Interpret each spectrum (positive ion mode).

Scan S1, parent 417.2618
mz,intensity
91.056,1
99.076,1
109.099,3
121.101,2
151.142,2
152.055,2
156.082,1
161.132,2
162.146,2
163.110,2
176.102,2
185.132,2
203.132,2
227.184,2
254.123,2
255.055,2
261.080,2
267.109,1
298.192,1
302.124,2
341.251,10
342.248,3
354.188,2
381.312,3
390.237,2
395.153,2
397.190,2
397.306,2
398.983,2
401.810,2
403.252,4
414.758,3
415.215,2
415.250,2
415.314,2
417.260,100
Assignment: Small ions: 161.132 C12H17+, 121.101 C9H13+. No confident formula. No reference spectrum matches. It comes off at 4.8 min.

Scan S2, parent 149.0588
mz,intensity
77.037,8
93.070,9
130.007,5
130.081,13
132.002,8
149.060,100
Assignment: Tentative composition C9H9O2+. May be an in-source fragment. It comes off at 4.4 min.

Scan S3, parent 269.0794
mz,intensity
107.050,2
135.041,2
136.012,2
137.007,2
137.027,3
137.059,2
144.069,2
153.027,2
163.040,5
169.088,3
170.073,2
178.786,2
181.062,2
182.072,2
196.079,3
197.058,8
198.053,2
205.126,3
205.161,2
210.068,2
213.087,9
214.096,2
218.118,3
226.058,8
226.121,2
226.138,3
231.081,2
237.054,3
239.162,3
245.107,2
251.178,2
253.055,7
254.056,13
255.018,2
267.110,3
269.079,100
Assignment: Tentative composition C16H13O4+. It comes off at 4.5 min.

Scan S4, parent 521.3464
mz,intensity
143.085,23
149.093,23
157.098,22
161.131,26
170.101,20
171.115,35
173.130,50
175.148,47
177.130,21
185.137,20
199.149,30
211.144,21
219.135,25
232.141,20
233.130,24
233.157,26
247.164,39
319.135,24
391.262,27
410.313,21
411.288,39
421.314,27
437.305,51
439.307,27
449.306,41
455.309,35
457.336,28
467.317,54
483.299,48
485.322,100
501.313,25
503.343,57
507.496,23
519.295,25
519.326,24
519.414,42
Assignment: Tentative composition C30H49O7+. Much of the strong signal is not assigned to this ion. It comes off at 4.4 min.

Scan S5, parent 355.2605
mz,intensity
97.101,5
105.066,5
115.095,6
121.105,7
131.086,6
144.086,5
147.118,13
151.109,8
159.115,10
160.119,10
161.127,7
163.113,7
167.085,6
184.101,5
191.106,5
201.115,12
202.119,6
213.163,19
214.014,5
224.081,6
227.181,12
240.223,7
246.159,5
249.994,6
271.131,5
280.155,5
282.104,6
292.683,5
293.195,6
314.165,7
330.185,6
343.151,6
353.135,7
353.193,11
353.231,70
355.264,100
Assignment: Composition C24H35O2+; not identified further. A better scan would help confirm this. It comes off at 4.5 min.

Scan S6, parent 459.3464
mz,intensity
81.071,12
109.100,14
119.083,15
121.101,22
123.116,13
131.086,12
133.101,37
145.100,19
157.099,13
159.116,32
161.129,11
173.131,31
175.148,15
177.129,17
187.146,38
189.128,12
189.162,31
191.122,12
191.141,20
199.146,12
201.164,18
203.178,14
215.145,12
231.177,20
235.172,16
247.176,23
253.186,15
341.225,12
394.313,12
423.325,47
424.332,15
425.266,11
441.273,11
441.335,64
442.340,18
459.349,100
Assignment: Mass differences fit H2O to 441.335, 2 H2O to 423.325. Small ions: 159.116 C12H15+, 133.101 C10H13+, 123.116 C9H15+, 121.101 C9H13+, 109.100 C8H13+. No confident formula. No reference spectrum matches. It comes off at 4.5 min.

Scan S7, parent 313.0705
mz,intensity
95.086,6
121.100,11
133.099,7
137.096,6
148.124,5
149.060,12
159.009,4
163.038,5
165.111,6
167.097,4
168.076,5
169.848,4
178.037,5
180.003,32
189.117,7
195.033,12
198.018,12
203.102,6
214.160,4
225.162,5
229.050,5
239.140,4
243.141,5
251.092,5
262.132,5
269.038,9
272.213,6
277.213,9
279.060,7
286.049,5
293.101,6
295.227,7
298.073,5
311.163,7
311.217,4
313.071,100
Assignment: Tentative composition C17H13O6+. It comes off at 4.5 min.

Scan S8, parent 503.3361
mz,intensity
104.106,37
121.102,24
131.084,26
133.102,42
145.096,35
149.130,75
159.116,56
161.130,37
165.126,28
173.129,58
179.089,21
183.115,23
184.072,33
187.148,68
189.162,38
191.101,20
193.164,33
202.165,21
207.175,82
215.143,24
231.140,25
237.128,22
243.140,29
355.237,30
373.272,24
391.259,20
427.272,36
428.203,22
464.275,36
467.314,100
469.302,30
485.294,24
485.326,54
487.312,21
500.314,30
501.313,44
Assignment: Mass differences fit H2O to 485.326, 2 H2O to 467.314. Small ions: 159.116 C12H15+, 145.096 C6H13N2O2+, 104.106 C5H14NO+. No confident formula. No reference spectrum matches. It comes off at 4.4 min.

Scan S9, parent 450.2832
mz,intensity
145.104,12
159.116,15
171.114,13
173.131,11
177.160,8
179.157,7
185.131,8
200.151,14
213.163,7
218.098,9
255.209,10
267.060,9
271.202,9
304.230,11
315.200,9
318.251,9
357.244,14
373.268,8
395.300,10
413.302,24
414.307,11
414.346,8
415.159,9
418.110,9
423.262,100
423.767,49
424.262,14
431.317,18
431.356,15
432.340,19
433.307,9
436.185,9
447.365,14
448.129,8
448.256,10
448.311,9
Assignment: Tentative composition C25H40NO6+. It comes off at 4.6 min.

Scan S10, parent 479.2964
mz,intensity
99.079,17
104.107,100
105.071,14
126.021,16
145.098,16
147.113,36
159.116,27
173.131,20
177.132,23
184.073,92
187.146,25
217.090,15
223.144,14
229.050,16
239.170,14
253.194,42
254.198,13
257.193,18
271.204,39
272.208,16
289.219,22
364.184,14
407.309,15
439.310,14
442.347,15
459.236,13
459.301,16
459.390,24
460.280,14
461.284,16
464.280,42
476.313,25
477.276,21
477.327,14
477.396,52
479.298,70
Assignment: Mass differences fit H2O to 461.284. Small ions: 173.131 C13H17+, 159.116 C12H15+, 104.107 C5H14NO+. No confident formula. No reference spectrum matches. It comes off at 4.4 min.

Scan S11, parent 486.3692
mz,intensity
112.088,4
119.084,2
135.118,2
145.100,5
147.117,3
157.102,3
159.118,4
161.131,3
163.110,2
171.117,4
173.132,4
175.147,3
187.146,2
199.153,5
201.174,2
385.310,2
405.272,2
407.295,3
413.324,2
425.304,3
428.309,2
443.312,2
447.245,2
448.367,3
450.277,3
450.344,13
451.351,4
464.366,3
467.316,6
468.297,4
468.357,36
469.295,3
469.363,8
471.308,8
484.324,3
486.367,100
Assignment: Mass differences fit H2O to 468.357. Small ions: 173.132 C13H17+, 171.117 C13H15+, 147.117 C11H15+, 145.100 C11H13+. Candidate ion formulas, none certain: C29H48N3O3+ (56% of fragment height). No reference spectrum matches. It comes off at 4.8 min.

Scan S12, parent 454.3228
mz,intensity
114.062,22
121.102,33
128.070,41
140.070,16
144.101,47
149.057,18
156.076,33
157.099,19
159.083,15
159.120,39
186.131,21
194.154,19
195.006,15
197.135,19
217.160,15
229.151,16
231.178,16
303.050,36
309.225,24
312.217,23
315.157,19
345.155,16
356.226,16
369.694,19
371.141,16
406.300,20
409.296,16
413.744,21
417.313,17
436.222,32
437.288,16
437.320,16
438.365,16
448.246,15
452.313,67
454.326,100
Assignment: Small ions: 156.076 C6H10N3O2+, 144.101 C7H14NO2+, 128.070 C6H10NO2+. No confident formula. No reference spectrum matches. It comes off at 4.4 min.

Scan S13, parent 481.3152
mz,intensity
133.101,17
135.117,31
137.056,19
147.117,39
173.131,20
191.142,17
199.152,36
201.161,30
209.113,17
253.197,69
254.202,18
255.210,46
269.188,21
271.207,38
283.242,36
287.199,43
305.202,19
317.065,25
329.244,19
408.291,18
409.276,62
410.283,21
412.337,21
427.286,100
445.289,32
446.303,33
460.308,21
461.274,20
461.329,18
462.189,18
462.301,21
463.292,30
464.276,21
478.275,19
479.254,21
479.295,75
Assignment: Small ions: 147.117 C11H15+, 135.117 C10H15+, 133.101 C10H13+. No confident formula. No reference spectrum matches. It comes off at 4.5 min.

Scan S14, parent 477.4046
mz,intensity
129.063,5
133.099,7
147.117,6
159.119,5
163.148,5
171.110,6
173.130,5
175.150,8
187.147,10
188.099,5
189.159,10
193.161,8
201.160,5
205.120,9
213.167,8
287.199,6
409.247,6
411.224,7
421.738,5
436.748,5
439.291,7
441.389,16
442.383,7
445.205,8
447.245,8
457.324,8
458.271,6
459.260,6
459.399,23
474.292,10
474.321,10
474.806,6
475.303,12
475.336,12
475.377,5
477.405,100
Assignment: Small ions: 163.148 C12H19+. No confident formula. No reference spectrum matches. It comes off at 4.9 min.

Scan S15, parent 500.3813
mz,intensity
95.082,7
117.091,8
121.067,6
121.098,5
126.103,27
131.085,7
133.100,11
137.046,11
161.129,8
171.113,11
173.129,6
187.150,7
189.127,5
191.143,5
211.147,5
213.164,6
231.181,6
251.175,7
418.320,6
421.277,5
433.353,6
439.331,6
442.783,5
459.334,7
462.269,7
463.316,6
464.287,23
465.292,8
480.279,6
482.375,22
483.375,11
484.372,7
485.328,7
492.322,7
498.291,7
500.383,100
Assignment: Small ions: 133.100 C10H13+, 131.085 C10H11+, 117.091 C6H13O2+. No confident formula. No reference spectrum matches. It comes off at 4.9 min.

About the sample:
Organism or sample type: Mus musculus
Acquired on: Bruker impact HD (Q-TOF)
Preparation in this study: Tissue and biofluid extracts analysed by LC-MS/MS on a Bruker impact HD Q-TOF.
Material: feces
Treatment: saline (vehicle control)
Time: embryonic day 17.5
Data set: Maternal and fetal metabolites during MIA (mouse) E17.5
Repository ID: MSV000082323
